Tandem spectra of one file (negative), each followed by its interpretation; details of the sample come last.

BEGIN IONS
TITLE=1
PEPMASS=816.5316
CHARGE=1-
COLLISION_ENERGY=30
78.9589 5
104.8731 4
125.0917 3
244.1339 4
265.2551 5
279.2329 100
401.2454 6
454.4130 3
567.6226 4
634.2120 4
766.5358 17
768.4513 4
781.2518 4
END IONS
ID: Tentatively the lipid PC 36:4 (C44H80NO8P, [M+Cl]-). Retention time: 15.2 min.
Annotated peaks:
- m/z 279.2329 C18H31O2-

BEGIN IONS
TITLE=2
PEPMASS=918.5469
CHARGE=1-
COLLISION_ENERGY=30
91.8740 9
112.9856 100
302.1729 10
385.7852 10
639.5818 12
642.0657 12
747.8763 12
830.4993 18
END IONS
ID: Best ion formula, uncertain: C48H82NNaO12P-. Another ion of the same compound would help confirm this. Retention time: 15.2 min.
Annotated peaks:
- m/z 112.9856 C2H2NaO4-
- m/z 830.4993 C46H73NO10P- (loss of C2H9NaO2)

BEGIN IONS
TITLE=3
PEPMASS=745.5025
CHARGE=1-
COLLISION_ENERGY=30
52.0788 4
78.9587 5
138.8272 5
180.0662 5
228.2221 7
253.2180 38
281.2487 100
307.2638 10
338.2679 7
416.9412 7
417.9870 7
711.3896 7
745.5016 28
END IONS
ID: Ion C40H74O10P-, likely [M-H]- of C40H75O10P; structure open. Likely class: Glycerophospholipids. Retention time: 15.2 min.
Annotated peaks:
- m/z 78.9587 O3P-
- m/z 253.2180 C16H29O2-
- m/z 281.2487 C18H33O2-
- m/z 307.2638 C20H35O2-
- m/z 745.5016 C40H74O10P- precursor

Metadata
Acquired on: Thermo Q Exactive Orbitrap
Study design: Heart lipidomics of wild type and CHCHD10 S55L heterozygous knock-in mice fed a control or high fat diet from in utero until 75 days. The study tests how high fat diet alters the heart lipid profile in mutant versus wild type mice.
Sample: method: negative mode; run type: pooled QC; genotype: CHCHD10 S55L Het; treatment: High Fat Diet; chromatography: Reversed phase; Imtakt Cadenza CD-C18 (150 x 2.1mm, 3um)
Study: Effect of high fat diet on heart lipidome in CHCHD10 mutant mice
